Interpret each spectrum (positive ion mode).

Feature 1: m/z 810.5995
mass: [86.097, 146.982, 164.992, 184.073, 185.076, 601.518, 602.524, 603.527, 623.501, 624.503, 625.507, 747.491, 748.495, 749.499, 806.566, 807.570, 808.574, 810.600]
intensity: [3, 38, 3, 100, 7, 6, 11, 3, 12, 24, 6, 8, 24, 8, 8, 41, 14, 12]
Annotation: [M+H]+ of PC 38:4, C46H84NO8P. RT = 789 s

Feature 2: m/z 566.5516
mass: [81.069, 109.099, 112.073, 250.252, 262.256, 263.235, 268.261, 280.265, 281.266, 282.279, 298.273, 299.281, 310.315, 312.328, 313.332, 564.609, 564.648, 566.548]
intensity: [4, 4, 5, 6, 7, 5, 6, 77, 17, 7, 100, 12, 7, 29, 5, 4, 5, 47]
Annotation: Tentative composition C36H72NO3+. This spectrum alone may not be enough to confirm it. Estimated probability 0.61. RT = 747 s.
Peaks: 566.548: C36H72NO3+ (precursor) | 298.273: C18H36NO2+ | 282.279: C18H36NO+ | 280.265: C18H34NO+ | 250.252: C17H32N+

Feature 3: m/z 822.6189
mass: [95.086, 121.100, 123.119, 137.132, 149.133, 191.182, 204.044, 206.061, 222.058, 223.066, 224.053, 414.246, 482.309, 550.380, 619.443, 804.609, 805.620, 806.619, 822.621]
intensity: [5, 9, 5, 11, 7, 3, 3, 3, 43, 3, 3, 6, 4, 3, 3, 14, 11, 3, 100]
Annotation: Precursor loses H2O to 804.609. By mass alone: 149.133 C11H17+. RT = 752 s

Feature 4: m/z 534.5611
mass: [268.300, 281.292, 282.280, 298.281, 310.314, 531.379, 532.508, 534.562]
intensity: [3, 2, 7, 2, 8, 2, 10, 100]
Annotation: Tentative composition C36H72NO+. RT = 736 s

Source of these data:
Source given for the study: food metagenome
Acquired on: maXis
Preparation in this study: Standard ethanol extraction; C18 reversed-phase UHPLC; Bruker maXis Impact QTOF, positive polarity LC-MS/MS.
Extract: ethanol
Method: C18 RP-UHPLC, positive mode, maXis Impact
Study: GFOP - Food - Plate11 grain nut
Tags: Global FoodOmics, GFOP, food, grain, nut, metabolome
